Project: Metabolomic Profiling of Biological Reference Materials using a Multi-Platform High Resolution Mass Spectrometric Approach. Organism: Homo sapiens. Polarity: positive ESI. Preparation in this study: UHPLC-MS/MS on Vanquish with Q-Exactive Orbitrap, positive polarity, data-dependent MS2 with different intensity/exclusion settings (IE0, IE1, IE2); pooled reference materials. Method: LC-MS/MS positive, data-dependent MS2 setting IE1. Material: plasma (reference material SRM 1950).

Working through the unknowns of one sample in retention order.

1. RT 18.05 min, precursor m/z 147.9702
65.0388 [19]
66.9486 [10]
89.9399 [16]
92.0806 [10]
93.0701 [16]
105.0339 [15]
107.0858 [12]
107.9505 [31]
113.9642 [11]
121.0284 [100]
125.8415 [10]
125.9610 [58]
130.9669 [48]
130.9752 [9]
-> Reads as inorganic or metal-containing ion. A better scan would help confirm this.

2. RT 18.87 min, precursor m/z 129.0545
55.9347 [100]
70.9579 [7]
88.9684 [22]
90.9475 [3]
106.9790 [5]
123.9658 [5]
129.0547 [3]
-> Tentative composition C6H9O3+. Much of the strong signal is not assigned to this ion.

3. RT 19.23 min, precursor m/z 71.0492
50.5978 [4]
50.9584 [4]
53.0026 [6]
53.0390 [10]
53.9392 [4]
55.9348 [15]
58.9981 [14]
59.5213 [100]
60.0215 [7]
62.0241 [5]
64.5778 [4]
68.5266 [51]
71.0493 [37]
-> Ion formula C4H7O+; adduct and structure open. This ion alone may not settle the call. Much of the strong signal is not assigned to this ion.

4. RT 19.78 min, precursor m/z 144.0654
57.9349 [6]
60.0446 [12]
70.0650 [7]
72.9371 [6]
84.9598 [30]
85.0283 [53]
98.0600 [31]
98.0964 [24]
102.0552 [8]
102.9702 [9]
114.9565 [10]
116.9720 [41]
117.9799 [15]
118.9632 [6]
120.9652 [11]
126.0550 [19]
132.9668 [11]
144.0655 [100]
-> Ion formula C6H10NO3+; adduct and structure open.
